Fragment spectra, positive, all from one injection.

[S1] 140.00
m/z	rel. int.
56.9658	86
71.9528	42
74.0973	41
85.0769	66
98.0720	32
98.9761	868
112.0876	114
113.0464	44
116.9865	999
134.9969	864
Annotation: Reads as inorganic or metal-containing ion. It comes off at 10.9 min.

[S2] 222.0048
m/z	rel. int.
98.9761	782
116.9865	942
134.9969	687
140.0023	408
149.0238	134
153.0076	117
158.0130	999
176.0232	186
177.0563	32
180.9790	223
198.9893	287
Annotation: Likely calcium adduct ion: CaC6H9NO4Na+. It comes off at 10.9 min.

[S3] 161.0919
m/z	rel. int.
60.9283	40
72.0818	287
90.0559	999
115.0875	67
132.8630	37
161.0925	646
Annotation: By mass alone: 115.0875 C5H11N2O+, 90.0559 C3H8NO2+, 72.0818 C4H10N+. No formula scored well. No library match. It comes off at 10.9 min.

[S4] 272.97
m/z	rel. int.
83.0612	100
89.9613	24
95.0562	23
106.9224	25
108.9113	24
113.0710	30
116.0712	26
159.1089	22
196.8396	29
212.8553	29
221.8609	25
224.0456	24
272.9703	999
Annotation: No formula scored well. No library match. It comes off at 11.0 min.

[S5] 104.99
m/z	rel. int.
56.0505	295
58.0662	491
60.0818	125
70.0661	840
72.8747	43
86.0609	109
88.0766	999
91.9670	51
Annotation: No formula scored well. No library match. It comes off at 11.0 min.

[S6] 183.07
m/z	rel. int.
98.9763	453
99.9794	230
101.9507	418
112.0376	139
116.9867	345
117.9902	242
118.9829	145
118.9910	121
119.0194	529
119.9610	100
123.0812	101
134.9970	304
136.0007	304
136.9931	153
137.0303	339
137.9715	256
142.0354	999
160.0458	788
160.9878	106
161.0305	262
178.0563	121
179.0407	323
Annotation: By mass alone: 123.0812 C8H11O+. No formula scored well. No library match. It comes off at 11.0 min.

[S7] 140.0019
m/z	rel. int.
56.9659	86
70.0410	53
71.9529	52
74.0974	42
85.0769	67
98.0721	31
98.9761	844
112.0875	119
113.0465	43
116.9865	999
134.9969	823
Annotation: Reads as inorganic or metal-containing ion. It comes off at 11.1 min.

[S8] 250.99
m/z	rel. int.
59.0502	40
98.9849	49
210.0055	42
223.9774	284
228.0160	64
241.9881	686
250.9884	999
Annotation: Reads as inorganic or metal-containing ion. This scan alone may not settle the call. It comes off at 11.1 min.

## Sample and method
Species: Avena barbata
Acquired on: Q Exactive
Preparation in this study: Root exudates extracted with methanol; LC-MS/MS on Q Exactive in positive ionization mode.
Extract: methanol
Setting: hydroponic culture
Method: positive mode, MS/MS, Q Exactive
Time: 3 weeks
Material: root exudate
Project: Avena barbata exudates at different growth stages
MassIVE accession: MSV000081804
